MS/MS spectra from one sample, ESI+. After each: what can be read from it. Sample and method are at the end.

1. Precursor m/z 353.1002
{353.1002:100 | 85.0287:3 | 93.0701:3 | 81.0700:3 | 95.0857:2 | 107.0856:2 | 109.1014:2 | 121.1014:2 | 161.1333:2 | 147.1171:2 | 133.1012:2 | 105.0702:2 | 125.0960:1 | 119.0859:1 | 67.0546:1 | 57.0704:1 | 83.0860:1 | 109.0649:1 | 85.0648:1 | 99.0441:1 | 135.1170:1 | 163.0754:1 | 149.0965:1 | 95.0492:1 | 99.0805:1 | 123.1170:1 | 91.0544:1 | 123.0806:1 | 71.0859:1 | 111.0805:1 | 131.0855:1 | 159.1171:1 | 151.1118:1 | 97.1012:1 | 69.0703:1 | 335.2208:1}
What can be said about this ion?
Tentative composition C18H18NaO6+. Estimated probability 0.69. Observed at 200 s.
Annotated peaks: m/z 57.0704 C4H9+; m/z 67.0546 C5H7+; m/z 69.0703 C5H9+; m/z 71.0859 C5H11+; m/z 81.0700 C6H9+; m/z 83.0860 C6H11+; m/z 85.0287 C4H5O2+; m/z 85.0648 C5H9O+; m/z 91.0544 C7H7+; m/z 93.0701 C7H9+; m/z 95.0492 C6H7O+; m/z 95.0857 C7H11+; m/z 97.1012 C7H13+; m/z 99.0441 C5H7O2+; m/z 99.0805 C6H11O+; m/z 105.0702 C8H9+; m/z 107.0856 C8H11+; m/z 109.0649 C7H9O+; m/z 109.1014 C8H13+; m/z 111.0805 C7H11O+; m/z 119.0859 C9H11+; m/z 121.1014 C9H13+; m/z 123.0806 C8H11O+; m/z 125.0960 C8H13O+; m/z 131.0855 C10H11+; m/z 133.1012 C10H13+; m/z 135.1170 C10H15+; m/z 147.1171 C11H15+; m/z 149.0965 C10H13O+; m/z 151.1118 C10H15O+; m/z 159.1171 C12H15+; m/z 163.0754 C10H11O2+; m/z 353.1002 precursor

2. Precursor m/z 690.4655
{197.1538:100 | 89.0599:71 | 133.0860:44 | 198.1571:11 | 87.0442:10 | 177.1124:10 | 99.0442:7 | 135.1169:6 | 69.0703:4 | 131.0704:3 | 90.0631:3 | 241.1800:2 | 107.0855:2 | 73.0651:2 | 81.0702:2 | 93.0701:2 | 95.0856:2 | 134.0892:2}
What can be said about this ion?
Likely formula C32H64O14 ([M+NH4]+, ion C32H68NO14+). Estimated probability 0.79. Observed at 196 s.
Annotated peaks: m/z 69.0703 C5H9+; m/z 87.0442 C4H7O2+; m/z 89.0599 C4H9O2+; m/z 99.0442 C5H7O2+; m/z 133.0860 C6H13O3+; m/z 135.1169 C10H15+; m/z 177.1124 C8H17O4+; m/z 197.1538 C12H21O2+
Candidates for C32H64O14 [M+NH4]+, with the chance of each: O=C(CCCCCCCCCO)OCCOCCOCCOCCOCCOCCOCCOCCOCCOCCOCCO (in silico) 0.11; something else 0.89

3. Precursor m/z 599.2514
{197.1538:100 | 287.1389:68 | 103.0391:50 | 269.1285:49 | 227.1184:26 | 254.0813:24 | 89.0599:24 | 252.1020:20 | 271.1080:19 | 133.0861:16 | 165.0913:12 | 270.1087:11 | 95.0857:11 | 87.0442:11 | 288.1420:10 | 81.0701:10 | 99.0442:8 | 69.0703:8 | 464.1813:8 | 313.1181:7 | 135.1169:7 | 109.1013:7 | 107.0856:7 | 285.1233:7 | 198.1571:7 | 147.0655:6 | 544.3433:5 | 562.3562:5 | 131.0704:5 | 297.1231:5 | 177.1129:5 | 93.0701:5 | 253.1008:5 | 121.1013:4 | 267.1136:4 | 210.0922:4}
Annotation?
Likely formula C33H34N4O7 ([M+H]+, ion C33H35N4O7+). Estimated probability 0.76. Observed at 195 s.
Annotated peaks: m/z 69.0703 C5H9+; m/z 81.0701 C6H9+; m/z 87.0442 C4H7O2+; m/z 93.0701 C7H9+; m/z 95.0857 C7H11+; m/z 99.0442 C5H7O2+; m/z 103.0391 C4H7O3+; m/z 107.0856 C8H11+; m/z 109.1013 C8H13+; m/z 121.1013 C9H13+; m/z 131.0704 C6H11O3+; m/z 135.1169 C10H15+; m/z 147.0655 C6H11O4+; m/z 165.0913 C10H13O2+; m/z 197.1538 C12H21O2+; m/z 227.1184 C14H15N2O+; m/z 252.1020 C16H14NO2+; m/z 253.1008 C20H13+; m/z 254.0813 C15H12NO3+; m/z 269.1285 C16H17N2O2+; m/z 270.1087 C11H16N3O5+; m/z 271.1080 C15H15N2O3+; m/z 285.1233 C16H17N2O3+; m/z 287.1389 C16H19N2O3+; m/z 297.1231 C17H17N2O3+; m/z 313.1181 C17H17N2O4+; m/z 464.1813 C25H26N3O6+
Candidates for C33H34N4O7 [M+H]+, with the chance of each: C=CC1=C(C)C(=Cc2[nH]c(C(=O)c3[nH]c(C=C4NC(=O)C(C)=C4C=C)c(C)c3CCC(=O)O)c(CCC(=O)O)c2C)NC1=O 0.48; something else 0.52

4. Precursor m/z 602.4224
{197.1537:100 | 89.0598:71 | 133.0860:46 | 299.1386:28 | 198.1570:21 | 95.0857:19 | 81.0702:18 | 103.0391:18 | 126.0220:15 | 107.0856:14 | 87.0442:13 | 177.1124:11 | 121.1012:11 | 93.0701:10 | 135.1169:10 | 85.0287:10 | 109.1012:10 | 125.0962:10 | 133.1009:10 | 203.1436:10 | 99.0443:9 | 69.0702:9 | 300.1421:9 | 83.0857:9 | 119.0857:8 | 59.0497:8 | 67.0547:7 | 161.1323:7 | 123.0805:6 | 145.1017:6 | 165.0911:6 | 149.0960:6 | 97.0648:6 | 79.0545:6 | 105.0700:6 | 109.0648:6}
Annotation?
Small ions: 161.1323 C12H17+, 145.1017 C11H13+, 135.1169 C10H15+, 133.1009 C10H13+, 121.1012 C9H13+, 119.0857 C9H11+, 109.1012 C8H13+, 107.0856 C8H11+, 105.0700 C8H9+, 103.0391 C4H7O3+, 95.0857 C7H11+, 93.0701 C7H9+, 89.0598 C4H9O2+, 87.0442 C4H7O2+, 85.0287 C4H5O2+, 83.0857 C6H11+, 81.0702 C6H9+, 79.0545 C6H7+, 69.0702 C5H9+, 67.0547 C5H7+, 59.0497 C3H7O+. Commonly read as 89.0598 (polyethylene glycol unit), though other structures fit. Observed at 195 s.

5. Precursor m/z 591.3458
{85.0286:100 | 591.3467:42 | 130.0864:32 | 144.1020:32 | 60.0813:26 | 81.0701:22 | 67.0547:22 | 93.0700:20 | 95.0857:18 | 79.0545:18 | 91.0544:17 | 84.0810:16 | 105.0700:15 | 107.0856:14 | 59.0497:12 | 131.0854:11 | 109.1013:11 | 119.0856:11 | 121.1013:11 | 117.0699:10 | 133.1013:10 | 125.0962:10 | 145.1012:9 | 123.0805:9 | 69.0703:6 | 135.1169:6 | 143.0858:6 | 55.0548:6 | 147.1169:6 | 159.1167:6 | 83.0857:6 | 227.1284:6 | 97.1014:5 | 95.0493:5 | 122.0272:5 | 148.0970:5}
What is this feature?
Small ions: 159.1167 C12H15+, 147.1169 C11H15+, 145.1012 C11H13+, 143.0858 C11H11+, 135.1169 C10H15+, 133.1013 C10H13+, 131.0854 C10H11+, 121.1013 C9H13+, 119.0856 C9H11+, 117.0699 C9H9+, 109.1013 C8H13+, 107.0856 C8H11+, 105.0700 C8H9+, 97.1014 C7H13+, 95.0857 C7H11+, 93.0700 C7H9+, 91.0544 C7H7+, 85.0286 C4H5O2+, 84.0810 C5H10N+, 83.0857 C6H11+, 81.0701 C6H9+, 79.0545 C6H7+, 69.0703 C5H9+, 67.0547 C5H7+, 60.0813 C3H10N+, 59.0497 C3H7O+, 55.0548 C4H7+. Commonly read as 91.0544 (benzyl or tropylium), 85.0286 (the acylcarnitine marker), 84.0810 (lysine or pipecolate immonium), though other structures fit. Observed at 199 s.

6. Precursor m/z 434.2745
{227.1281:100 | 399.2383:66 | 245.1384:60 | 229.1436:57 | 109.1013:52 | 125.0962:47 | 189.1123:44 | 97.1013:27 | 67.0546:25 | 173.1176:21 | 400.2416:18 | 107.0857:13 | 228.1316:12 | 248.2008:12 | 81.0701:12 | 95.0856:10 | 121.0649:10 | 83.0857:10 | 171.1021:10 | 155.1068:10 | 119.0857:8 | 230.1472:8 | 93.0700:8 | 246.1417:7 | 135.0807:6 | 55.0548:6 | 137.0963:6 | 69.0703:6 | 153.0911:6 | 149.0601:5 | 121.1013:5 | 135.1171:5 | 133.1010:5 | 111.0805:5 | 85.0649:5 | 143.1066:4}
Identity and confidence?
Likely formula C21H36O8 ([M+NH4]+, ion C21H40NO8+). Estimated probability 0.98. Observed at 197 s.
Annotated peaks: m/z 55.0548 C4H7+; m/z 67.0546 C5H7+; m/z 69.0703 C5H9+; m/z 81.0701 C6H9+; m/z 83.0857 C6H11+; m/z 85.0649 C5H9O+; m/z 93.0700 C7H9+; m/z 95.0856 C7H11+; m/z 97.1013 C7H13+; m/z 107.0857 C8H11+; m/z 109.1013 C8H13+; m/z 111.0805 C7H11O+; m/z 119.0857 C9H11+; m/z 121.0649 C8H9O+; m/z 121.1013 C9H13+; m/z 125.0962 C8H13O+; m/z 133.1010 C10H13+; m/z 135.0807 C9H11O+; m/z 135.1171 C10H15+; m/z 137.0963 C9H13O+; m/z 143.1066 C8H15O2+; m/z 149.0601 C9H9O2+; m/z 153.0911 C9H13O2+; m/z 155.1068 C9H15O2+; m/z 171.1021 C9H15O3+; m/z 173.1176 C9H17O3+; m/z 189.1123 C9H17O4+; m/z 227.1281 C12H19O4+; m/z 229.1436 C12H21O4+; m/z 245.1384 C12H21O5+; m/z 399.2383 C21H35O7+

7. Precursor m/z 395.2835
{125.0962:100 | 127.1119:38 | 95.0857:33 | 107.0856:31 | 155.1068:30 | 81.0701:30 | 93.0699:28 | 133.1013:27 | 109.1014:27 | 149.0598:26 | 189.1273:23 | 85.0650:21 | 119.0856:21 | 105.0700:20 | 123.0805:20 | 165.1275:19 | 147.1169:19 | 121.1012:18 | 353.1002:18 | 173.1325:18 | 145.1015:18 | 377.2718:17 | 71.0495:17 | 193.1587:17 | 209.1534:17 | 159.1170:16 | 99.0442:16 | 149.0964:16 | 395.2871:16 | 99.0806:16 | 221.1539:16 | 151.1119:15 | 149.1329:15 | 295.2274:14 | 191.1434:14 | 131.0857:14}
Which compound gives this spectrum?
Losses from the precursor: H2O to 377.2718. Small ions: 173.1325 C13H17+, 159.1170 C12H15+, 149.1329 C11H17+, 147.1169 C11H15+, 145.1015 C11H13+, 133.1013 C10H13+, 131.0857 C10H11+, 121.1012 C9H13+, 119.0856 C9H11+, 109.1014 C8H13+, 107.0856 C8H11+, 105.0700 C8H9+, 95.0857 C7H11+, 93.0699 C7H9+, 81.0701 C6H9+, 71.0495 C4H7O+. Candidate ion formulas, none certain: C20H43O5S+ (96% of fragment height). Observed at 200 s.

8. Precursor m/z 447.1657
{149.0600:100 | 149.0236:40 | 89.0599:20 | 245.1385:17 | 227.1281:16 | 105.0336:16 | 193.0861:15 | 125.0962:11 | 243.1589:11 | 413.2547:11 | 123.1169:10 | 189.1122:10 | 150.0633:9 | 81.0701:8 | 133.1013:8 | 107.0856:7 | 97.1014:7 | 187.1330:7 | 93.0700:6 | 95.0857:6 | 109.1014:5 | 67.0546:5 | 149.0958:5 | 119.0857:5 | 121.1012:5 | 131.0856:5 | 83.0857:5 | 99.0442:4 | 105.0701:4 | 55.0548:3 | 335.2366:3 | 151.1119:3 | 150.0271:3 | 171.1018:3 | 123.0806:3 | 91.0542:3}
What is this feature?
Tentative composition C23H27O9+. Estimated probability 0.60. Observed at 198 s.
Annotated peaks: m/z 67.0546 C5H7+; m/z 81.0701 C6H9+; m/z 83.0857 C6H11+; m/z 89.0599 C4H9O2+; m/z 93.0700 C7H9+; m/z 95.0857 C7H11+; m/z 97.1014 C7H13+; m/z 99.0442 C5H7O2+; m/z 105.0336 C7H5O+; m/z 107.0856 C8H11+; m/z 109.1014 C8H13+; m/z 119.0857 C9H11+; m/z 121.1012 C9H13+; m/z 123.1169 C9H15+; m/z 125.0962 C8H13O+; m/z 131.0856 C10H11+; m/z 133.1013 C10H13+; m/z 149.0236 C8H5O3+; m/z 149.0600 C9H9O2+; m/z 149.0958 C10H13O+; m/z 187.1330 C10H19O3+; m/z 189.1122 C9H17O4+; m/z 193.0861 C11H13O3+; m/z 227.1281 C12H19O4+; m/z 245.1385 C12H21O5+

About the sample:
Organism: Homo sapiens
Mass spectrometer: Q Exactive
Extract: ethanol-water (9:1)
Method: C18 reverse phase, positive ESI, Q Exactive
Time: day 5
Material: feces
Tags: SEED, untargeted metabolomics, fecal
